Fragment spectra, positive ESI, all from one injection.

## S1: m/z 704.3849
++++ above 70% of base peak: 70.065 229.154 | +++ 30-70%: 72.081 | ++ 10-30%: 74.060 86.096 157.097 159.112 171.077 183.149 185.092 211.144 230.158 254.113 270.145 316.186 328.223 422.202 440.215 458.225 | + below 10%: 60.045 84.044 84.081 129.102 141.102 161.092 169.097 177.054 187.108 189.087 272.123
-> Small ions: 161.092 C6H13N2O3+, 157.097 C7H13N2O2+, 129.102 C6H13N2O+, 86.096 C5H12N+, 84.081 C5H10N+, 74.060 C3H8NO+, 72.081 C4H10N+, 70.065 C4H8N+. No formula scored well. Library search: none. Observed at 2.1 min.

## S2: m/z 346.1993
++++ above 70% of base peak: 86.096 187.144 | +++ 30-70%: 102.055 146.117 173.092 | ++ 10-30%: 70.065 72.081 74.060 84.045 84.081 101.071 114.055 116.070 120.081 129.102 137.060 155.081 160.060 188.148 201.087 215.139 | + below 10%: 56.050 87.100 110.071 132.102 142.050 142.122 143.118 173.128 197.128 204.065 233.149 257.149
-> Small ions: 146.117 C7H16NO2+, 142.050 C6H8NO3+, 120.081 C8H10N+, 116.070 C5H10NO2+, 114.055 C5H8NO2+, 110.071 C5H8N3+, 102.055 C4H8NO2+, 101.071 C4H9N2O+, 86.096 C5H12N+, 84.081 C5H10N+, 84.045 C4H6NO+, 74.060 C3H8NO+, 72.081 C4H10N+, 70.065 C4H8N+. No formula scored well. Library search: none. Observed at 2.1 min.

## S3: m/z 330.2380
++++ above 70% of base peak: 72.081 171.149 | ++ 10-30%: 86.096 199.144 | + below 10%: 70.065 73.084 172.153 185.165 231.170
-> C16H32N3O4+; most likely C16H31N3O4 as [M+H]+. No structure assigned. Observed at 2.1 min.
Structure candidates for C16H31N3O4 [M+H]+, most likely first: Val-Val-Leu, CC(C)CC(NC(=O)C(NC(=O)C(N)C(C)C)C(C)C)C(=O)O, p=0.29; Val-Val-Ile, CCC(C)C(NC(=O)C(NC(=O)C(N)C(C)C)C(C)C)C(=O)O, p=0.18; none of these, p=0.53
Peak formulas, by exact mass: 70.065: C4H8N+; 72.081: C4H10N+; 86.096: C5H12N+; 171.149: C9H19N2O+ loss of C7H13NO3; 185.165: C10H21N2O+ loss of C6H11NO3; 199.144: C10H19N2O2+ loss of C6H13NO2; 231.170: C11H23N2O3+ loss of C5H9NO

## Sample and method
Sample origin: Mus musculus
Mass spectrometer: Q Exactive
Study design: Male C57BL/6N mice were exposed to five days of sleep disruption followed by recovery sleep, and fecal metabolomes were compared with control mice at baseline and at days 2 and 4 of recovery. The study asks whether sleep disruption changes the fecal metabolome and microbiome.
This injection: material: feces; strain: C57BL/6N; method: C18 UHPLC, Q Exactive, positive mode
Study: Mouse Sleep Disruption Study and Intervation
